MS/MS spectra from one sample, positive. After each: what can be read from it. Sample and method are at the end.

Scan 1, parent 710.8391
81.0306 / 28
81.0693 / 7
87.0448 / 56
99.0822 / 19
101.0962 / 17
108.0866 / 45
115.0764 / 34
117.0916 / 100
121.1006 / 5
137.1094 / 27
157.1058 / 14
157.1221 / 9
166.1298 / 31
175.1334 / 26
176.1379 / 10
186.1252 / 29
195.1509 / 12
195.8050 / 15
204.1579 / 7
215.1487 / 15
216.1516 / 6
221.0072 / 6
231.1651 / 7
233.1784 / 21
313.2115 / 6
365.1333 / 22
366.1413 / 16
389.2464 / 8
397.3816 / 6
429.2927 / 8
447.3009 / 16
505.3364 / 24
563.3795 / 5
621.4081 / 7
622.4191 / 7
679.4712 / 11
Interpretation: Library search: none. No formula scored well. Small ions: 117.0916 C6H13O2+, 101.0962 C6H13O+, 87.0448 C4H7O2+. tR 9.7 min.

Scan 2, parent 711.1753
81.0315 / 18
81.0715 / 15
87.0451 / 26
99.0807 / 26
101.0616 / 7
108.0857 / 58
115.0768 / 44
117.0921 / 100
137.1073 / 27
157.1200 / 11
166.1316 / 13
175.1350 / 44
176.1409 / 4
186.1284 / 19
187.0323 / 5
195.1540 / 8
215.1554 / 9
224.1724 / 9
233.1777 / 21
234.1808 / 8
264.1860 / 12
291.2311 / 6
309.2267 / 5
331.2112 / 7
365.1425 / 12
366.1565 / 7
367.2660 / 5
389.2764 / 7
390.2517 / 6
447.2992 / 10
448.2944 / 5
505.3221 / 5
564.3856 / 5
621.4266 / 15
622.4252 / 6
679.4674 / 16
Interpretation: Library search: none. No formula scored well. Small ions: 137.1073 C8H13N2+, 99.0807 C6H11O+. tR 9.7 min.

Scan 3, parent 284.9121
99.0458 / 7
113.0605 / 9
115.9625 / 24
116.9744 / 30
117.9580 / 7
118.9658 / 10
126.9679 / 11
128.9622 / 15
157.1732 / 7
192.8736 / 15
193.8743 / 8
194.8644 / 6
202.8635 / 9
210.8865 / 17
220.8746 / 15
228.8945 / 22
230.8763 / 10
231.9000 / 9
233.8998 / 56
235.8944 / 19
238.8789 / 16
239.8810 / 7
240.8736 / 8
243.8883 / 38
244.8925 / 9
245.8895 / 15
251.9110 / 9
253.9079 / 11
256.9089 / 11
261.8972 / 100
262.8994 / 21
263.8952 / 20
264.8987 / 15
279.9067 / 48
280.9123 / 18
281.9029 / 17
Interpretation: Reads as inorganic or metal-containing ion. (p = 0.65). tR 9.8 min.

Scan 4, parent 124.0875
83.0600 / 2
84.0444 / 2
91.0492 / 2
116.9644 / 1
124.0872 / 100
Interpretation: Tentative composition C6H10N3+. tR 9.8 min.

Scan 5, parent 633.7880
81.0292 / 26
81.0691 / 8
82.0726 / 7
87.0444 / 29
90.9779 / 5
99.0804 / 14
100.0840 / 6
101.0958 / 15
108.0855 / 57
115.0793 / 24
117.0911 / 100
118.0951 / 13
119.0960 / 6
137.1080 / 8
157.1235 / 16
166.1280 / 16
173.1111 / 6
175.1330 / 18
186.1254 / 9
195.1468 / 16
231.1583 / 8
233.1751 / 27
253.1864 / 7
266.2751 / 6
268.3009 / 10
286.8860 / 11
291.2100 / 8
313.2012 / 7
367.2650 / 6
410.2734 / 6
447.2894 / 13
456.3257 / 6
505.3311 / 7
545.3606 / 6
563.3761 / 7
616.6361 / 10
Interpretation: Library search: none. No formula scored well. Small ions: 157.1235 C9H17O2+, 137.1080 C8H13N2+, 87.0444 C4H7O2+. tR 9.9 min.

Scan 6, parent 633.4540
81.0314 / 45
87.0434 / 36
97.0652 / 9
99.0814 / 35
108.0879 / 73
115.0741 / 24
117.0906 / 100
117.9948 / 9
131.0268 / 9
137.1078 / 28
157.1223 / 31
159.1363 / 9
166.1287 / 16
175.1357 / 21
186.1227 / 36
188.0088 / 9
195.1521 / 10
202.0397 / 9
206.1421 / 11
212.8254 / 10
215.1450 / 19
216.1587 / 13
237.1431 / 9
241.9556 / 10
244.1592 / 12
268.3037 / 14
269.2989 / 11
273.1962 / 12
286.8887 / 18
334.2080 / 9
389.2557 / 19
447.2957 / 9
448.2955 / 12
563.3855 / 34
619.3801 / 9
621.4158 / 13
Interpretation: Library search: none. No formula scored well. Small ions: 137.1078 C8H13N2+, 99.0814 C6H11O+, 97.0652 C6H9O+. tR 9.9 min.

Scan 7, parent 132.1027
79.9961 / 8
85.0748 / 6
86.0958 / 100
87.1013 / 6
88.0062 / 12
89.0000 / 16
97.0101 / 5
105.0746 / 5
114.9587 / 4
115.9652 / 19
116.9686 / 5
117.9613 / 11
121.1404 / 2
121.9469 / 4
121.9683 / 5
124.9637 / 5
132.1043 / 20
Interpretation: Tentatively Leucine, CC(C)CC(N)C(=O)O or a related isomer (C6H13NO2, [M+H]+). Class: Carboxylic acids and derivatives. This scan alone may not settle the call. (p = 0.64). tR 9.9 min.
Structure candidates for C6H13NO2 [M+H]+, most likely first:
- Leucine, CC(C)CC(N)C(=O)O (64%)
- Isoleucine, CCC(C)C(N)C(=O)O (5%)
- none of these (31%)

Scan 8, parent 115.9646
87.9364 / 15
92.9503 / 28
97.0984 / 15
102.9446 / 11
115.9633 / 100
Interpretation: Reads as inorganic or metal-containing ion. (p = 0.65). tR 9.9 min.

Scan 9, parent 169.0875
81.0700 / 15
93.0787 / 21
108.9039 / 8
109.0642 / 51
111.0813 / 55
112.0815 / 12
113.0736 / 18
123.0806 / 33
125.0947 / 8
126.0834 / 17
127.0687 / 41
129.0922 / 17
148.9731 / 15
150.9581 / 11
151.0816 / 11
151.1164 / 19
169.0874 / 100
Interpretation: Tentative composition C9H13O3+. This scan alone may not settle the call. tR 10.0 min.

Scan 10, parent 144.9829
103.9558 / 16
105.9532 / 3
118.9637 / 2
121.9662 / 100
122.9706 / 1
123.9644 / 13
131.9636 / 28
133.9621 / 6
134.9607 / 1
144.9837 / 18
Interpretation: Reads as inorganic or metal-containing ion. (p = 0.80). tR 10.0 min.

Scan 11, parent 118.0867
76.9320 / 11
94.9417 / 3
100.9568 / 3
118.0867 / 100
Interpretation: The ion is C5H12NO2+. tR 10.0 min.

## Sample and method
Source: Homo sapiens
Mass spectrometer: maXis
Extract: ethanol extraction
Recent antibiotic use: <1 month
Material: stool
Study: CMI - UVA Fecal Metabolomics 10.11.2018
Tags: CMI, GNPS, Fecal, Metabolomics
Accession: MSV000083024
